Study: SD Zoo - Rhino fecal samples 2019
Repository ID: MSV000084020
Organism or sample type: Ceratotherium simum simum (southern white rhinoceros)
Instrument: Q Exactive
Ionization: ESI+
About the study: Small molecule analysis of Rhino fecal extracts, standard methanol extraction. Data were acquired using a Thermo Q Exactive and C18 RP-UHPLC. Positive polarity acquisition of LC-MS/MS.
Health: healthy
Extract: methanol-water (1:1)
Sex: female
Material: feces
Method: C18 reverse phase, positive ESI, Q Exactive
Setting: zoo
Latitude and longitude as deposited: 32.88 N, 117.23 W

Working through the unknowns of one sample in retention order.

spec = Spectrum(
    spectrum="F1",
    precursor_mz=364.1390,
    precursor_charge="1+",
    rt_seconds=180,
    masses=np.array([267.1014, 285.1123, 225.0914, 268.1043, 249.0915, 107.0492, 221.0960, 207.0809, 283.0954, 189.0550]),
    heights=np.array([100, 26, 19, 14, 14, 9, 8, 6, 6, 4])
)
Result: Likely formula C18H18O7 ([M+NH4]+, ion C18H22NO7+). A better scan would help confirm this. (p = 0.88).
Ranked candidates for C18H18O7 [M+NH4]+: 0.10 Inumakilactone B, C=CC1OC(=O)C=C2C3(C)C4OC4C(O)C4(C)C(=O)OC(C43)C3OC213 | 0.03 Icacenone, O=C1CC2C(CC3OC(=O)C4C3C23COC4(O)C(O)C3)c2occc21 | 0.03 O=C(O)CCCC1=C(CCCC(=O)O)C(=O)c2c(O)cccc2C1=O | 0.84 none of these
Peak assignments: m/z 107.0492 C7H7O+ | m/z 207.0809 C15H11O+ | m/z 221.0960 C16H13O+ | m/z 225.0914 C15H13O2+ | m/z 249.0915 C17H13O2+ | m/z 267.1014 C17H15O3+ | m/z 285.1123 C17H17O4+

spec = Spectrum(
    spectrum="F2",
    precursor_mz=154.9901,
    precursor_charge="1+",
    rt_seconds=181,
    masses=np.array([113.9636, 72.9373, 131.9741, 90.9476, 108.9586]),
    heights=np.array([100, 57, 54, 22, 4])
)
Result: Likely inorganic or metal-containing ion. (p = 0.80)

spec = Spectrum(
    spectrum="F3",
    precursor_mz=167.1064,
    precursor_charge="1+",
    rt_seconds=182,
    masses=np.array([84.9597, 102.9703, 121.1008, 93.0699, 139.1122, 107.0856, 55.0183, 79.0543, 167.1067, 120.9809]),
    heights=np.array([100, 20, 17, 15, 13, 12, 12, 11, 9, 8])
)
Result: Ion formula C10H15O2+; adduct and structure open. Much of the strong signal is not assigned to this ion.

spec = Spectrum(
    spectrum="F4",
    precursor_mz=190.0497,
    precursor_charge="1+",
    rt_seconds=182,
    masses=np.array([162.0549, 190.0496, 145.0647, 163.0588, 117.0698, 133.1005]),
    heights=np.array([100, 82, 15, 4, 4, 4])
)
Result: [M+H]+ of C10H7NO3; best candidate, uncertain: Kynurenic acid, O=C(O)c1cc(=O)c2ccccc2[nH]1. Likely class: Quinolines and derivatives. (p = 0.52).
Ranked candidates for C10H7NO3 [M+H]+: 0.52 Kynurenic acid, O=C(O)c1cc(=O)c2ccccc2[nH]1 | 0.07 8-hydroxy-2-quinolinecarboxylic acid, O=C(O)c1ccc2cccc(O)c2n1 | 0.41 none of these
Peak assignments: m/z 162.0549 C9H8NO2+ | m/z 190.0496 C10H8NO3+ precursor

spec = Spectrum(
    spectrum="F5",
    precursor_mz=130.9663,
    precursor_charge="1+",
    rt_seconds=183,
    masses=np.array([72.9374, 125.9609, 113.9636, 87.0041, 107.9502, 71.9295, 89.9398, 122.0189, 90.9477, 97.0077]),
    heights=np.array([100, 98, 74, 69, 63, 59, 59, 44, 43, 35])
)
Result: Probably not a sample metabolite as such: iron adduct ion, FeC2H5NO2+. (p = 0.97)

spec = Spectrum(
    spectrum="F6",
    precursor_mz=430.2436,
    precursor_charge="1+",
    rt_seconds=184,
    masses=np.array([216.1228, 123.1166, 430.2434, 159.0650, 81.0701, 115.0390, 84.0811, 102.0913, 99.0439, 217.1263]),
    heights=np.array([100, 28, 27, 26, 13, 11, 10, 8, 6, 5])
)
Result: Likely COC(=O)CCC(=O)OCCN1C(C)(C)CC(OC(=O)CCC(=O)OC)CC1(C)C (C21H35NO8, [M+H]+). Likely class: Carboxylic acids and derivatives. (p = 0.77).
Ranked candidates for C21H35NO8 [M+H]+: 0.77 COC(=O)CCC(=O)OCCN1C(C)(C)CC(OC(=O)CCC(=O)OC)CC1(C)C | 0.23 none of these
Peak assignments: m/z 81.0701 C6H9+ | m/z 84.0811 C5H10N+ tetrahydropyridinium (piperidine type) | m/z 99.0439 C5H7O2+ | m/z 102.0913 C5H12NO+ | m/z 115.0390 C5H7O3+ (piece *C(=O)CCC(=O)OC) | m/z 123.1166 C9H15+ | m/z 159.0650 C7H11O4+ (piece *CCOC(=O)CCC(=O)OC) | m/z 216.1228 C10H18NO4+ | m/z 430.2434 C21H36NO8+ precursor

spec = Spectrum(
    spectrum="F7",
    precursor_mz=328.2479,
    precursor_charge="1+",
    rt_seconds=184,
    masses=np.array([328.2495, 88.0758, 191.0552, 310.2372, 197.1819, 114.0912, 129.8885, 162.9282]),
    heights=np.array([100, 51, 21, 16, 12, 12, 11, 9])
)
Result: Best ion formula, uncertain: C18H34NO4+. (p = 0.85).
Peak assignments: m/z 88.0758 C4H10NO+ | m/z 114.0912 C6H12NO+ | m/z 310.2372 C18H32NO3+ | m/z 328.2495 C18H34NO4+ precursor

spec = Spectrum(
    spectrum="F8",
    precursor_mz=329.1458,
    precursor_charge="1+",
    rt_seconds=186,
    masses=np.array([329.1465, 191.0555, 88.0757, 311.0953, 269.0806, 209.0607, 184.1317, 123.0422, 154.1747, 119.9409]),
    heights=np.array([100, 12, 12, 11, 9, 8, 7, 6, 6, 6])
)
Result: Best ion formula, uncertain: C16H22N2NaO4+. A better scan would help confirm this.

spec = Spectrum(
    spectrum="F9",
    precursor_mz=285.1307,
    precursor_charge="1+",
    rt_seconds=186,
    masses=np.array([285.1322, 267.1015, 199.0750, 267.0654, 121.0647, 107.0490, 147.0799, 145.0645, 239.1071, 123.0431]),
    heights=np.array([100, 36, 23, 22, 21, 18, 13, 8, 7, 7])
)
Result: Probably not a sample metabolite as such: calcium adduct ion, CaC12H25N2OS+. (p = 0.51)

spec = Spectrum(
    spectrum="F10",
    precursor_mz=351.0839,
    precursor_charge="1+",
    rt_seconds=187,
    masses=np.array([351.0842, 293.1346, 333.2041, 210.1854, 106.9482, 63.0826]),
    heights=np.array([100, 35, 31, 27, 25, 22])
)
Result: Best ion formula, uncertain: C18H16NaO6+.

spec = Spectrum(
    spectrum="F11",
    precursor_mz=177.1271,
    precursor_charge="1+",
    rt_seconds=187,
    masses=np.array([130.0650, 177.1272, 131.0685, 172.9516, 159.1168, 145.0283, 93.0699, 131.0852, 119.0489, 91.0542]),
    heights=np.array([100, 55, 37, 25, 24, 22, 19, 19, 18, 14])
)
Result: Ion formula C12H17O+; adduct and structure open.

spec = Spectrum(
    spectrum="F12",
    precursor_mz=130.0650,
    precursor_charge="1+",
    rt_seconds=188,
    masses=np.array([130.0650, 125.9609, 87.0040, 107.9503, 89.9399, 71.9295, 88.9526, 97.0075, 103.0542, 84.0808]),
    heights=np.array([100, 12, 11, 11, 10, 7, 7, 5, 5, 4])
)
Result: Best ion formula, uncertain: C9H8N+.

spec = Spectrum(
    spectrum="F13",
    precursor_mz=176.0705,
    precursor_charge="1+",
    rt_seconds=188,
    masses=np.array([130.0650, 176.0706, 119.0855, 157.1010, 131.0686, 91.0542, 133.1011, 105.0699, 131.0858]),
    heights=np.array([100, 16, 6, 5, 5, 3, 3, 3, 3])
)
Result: Likely Indole-3-acetic acid, O=C(O)Cc1c[nH]c2ccccc12 (C10H9NO2, [M+H]+). Likely class: Indoles and derivatives. (p = 0.75).
Ranked candidates for C10H9NO2 [M+H]+: 0.75 Indole-3-acetic acid, O=C(O)Cc1c[nH]c2ccccc12 | 0.25 none of these
Peak assignments: m/z 130.0650 C9H8N+ indolylmethyl (quinolinium) | m/z 176.0706 C10H10NO2+ precursor

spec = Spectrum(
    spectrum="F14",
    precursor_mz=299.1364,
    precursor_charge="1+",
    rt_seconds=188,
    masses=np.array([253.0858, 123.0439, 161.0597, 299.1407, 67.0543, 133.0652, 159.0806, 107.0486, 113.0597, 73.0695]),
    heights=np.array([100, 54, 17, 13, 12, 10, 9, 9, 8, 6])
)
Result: Low-mass fragments fit 123.0439 C7H7O2+, 113.0597 C6H9O2+, 107.0486 C7H7O+, 67.0543 C5H7+.

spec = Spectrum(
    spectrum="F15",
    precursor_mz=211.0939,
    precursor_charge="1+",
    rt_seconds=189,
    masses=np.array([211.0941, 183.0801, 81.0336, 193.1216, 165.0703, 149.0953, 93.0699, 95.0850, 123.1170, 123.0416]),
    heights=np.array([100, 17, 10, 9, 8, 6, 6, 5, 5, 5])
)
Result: Best ion formula, uncertain: C9H16NaO4+. A better scan would help confirm this.

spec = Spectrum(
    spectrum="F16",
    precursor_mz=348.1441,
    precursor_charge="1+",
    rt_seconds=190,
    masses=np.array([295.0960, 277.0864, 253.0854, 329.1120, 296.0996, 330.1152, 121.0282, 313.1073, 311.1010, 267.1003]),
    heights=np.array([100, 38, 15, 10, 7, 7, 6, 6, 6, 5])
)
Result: Likely formula C18H18O6 ([M+NH4]+, ion C18H22NO6+). (p = 0.85).
Ranked candidates for C18H18O6 [M+NH4]+: 0.12 O=C(O)CCc1ccc(O)c(-c2cc(CCC(=O)O)ccc2O)c1 | 0.88 none of these
Peak assignments: m/z 121.0282 C7H5O2+ | m/z 253.0854 C16H13O3+ | m/z 277.0864 C18H13O3+ | m/z 295.0960 C18H15O4+ | m/z 313.1073 C18H17O5+

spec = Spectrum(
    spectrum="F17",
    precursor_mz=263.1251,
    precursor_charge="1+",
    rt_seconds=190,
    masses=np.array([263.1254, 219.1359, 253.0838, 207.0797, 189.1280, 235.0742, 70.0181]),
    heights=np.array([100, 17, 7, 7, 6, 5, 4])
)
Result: Best ion formula, uncertain: C13H20NaO4+. A better scan would help confirm this.

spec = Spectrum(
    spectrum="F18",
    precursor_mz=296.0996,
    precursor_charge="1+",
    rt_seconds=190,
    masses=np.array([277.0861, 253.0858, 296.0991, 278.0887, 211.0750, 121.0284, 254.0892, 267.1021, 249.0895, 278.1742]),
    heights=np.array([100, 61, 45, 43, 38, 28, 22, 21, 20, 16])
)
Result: Best ion formula, uncertain: C18H15O4+. What was isolated is the M+1 isotope of that ion. (p = 0.89)

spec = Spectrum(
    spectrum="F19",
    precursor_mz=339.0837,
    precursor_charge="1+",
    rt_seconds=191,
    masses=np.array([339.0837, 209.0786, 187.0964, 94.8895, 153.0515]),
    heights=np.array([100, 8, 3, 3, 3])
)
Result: Best ion formula, uncertain: C17H16NaO6+. A better scan would help confirm this.

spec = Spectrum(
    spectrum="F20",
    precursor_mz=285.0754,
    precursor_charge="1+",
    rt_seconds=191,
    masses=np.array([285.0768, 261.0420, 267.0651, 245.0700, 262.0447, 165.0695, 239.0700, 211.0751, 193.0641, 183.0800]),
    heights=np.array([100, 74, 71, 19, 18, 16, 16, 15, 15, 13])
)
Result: Ion formula C16H13O5+; adduct and structure open. A better scan would help confirm this.

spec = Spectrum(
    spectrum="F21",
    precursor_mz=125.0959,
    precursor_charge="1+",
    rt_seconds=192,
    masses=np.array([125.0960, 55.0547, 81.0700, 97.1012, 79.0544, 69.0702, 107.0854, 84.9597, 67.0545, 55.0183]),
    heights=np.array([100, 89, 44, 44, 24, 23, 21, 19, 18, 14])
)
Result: Likely formula C8H12O ([M+H]+, ion C8H13O+). (p = 0.79).
Peak assignments: m/z 55.0183 C3H3O+ | m/z 55.0547 C4H7+ | m/z 67.0545 C5H7+ | m/z 69.0702 C5H9+ | m/z 79.0544 C6H7+ | m/z 81.0700 C6H9+ | m/z 97.1012 C7H13+ | m/z 107.0854 C8H11+ | m/z 125.0960 C8H13O+ precursor

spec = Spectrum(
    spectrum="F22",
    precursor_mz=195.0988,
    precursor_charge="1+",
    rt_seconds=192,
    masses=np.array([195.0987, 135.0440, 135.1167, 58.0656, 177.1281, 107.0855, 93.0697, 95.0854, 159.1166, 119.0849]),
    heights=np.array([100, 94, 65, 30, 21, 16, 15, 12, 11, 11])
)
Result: Best ion formula, uncertain: C9H16NaO3+. This spectrum alone may not be enough to confirm it.

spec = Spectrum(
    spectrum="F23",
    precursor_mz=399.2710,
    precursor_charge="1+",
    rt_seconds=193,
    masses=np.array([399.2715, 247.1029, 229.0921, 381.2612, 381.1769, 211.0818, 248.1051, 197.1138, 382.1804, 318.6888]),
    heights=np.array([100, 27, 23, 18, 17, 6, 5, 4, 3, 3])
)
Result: Best ion formula, uncertain: C20H40NaO6+.

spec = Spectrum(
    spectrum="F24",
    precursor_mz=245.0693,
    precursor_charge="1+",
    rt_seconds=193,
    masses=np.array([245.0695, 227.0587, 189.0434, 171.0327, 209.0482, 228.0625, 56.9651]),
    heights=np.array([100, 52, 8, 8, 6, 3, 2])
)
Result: Likely metal adduct ion. (p = 0.92)

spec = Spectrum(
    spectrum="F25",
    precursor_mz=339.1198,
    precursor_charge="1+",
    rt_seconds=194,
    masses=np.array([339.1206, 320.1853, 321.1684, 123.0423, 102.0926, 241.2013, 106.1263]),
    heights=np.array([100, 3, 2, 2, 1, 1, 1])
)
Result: Best ion formula, uncertain: C18H20NaO5+. A better scan would help confirm this.

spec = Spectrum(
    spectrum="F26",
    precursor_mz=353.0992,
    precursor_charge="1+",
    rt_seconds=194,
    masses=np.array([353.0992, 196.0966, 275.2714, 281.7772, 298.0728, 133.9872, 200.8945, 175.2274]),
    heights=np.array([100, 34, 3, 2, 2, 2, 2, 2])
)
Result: Best ion formula, uncertain: C18H18NaO6+. This ion alone may not settle the call.

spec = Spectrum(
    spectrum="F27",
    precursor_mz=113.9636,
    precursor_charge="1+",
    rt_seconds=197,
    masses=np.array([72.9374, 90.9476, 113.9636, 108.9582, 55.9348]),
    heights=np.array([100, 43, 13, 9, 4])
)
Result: Probably not a sample metabolite as such: iron adduct ion, FeC2H4NO+. (p = 0.97)

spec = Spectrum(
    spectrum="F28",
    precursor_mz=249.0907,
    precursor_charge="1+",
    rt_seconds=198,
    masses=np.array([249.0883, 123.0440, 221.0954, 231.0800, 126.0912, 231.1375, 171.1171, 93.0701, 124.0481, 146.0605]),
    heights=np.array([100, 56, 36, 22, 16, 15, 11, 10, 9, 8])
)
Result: Mass differences fit H2O to 231.0800, CO to 221.0954. Low-mass fragments fit 171.1171 C13H15+, 126.0912 C7H12NO+, 93.0701 C7H9+. Ranked ion formulas (unconfirmed): C9H17N2O4S+ (score 0.19, explains 75%).

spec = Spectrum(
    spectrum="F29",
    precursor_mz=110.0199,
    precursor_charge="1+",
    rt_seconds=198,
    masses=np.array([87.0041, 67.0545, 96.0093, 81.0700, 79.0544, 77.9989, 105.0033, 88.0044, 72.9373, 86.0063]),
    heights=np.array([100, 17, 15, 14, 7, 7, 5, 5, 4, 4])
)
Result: Probably not a sample metabolite as such: magnesium adduct ion, MgC2H4N3O+. A better scan would help confirm this. (p = 0.90)

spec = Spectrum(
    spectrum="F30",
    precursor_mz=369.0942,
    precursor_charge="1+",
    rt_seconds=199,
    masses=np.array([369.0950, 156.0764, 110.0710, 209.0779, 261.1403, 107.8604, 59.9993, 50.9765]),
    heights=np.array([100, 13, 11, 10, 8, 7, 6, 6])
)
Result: Best ion formula, uncertain: C18H18NaO7+. A better scan would help confirm this.
